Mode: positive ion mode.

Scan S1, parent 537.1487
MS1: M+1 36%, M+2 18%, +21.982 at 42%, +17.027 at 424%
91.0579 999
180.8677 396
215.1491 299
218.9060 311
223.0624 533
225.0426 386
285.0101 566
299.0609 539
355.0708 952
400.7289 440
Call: Reads as siloxane background ion. (p = 0.95). Observed at 1.6 min.

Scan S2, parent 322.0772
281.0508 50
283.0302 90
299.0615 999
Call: Reads as siloxane background ion. (p = 0.95). Observed at 1.6 min.

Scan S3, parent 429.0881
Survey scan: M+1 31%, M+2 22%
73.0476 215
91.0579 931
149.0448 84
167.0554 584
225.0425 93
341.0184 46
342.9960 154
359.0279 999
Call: Reads as siloxane background ion. (p = 0.95). Observed at 1.6 min.

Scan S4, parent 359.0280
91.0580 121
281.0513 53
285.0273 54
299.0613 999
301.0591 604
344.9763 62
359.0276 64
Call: Reads as siloxane background ion. (p = 0.95) The spectrum may be mixed. Observed at 1.6 min.

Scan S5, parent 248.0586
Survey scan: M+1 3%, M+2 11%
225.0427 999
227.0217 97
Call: Reads as siloxane background ion. (p = 0.95). Observed at 1.7 min.

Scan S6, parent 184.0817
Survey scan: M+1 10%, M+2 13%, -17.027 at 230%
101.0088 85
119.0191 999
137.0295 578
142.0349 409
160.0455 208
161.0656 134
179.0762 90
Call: Likely magnesium adduct ion: MgC7H14NO3+. (p = 0.67). Observed at 1.7 min.

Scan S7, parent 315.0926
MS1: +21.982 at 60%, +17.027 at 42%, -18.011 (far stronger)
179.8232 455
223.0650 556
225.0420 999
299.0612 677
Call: Reads as siloxane background ion. This scan alone may not settle the call. (p = 0.93). Observed at 1.7 min.

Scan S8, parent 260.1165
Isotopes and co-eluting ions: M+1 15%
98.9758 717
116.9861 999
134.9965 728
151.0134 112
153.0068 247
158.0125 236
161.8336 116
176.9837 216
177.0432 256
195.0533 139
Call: Likely calcium adduct ion: CaC10H22NO4+. (p = 0.93). Observed at 1.7 min.

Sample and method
Sample origin: Homo sapiens
Acquired on: Thermo Scientific Q Exactive Orbitrap
Material: cerebrospinal fluid
Treatment: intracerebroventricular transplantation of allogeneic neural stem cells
Method: lipidomics positive mode
Clinical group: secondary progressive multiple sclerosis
Time: 12 months after transplantation
Sample metadata: time group: FU12
Project: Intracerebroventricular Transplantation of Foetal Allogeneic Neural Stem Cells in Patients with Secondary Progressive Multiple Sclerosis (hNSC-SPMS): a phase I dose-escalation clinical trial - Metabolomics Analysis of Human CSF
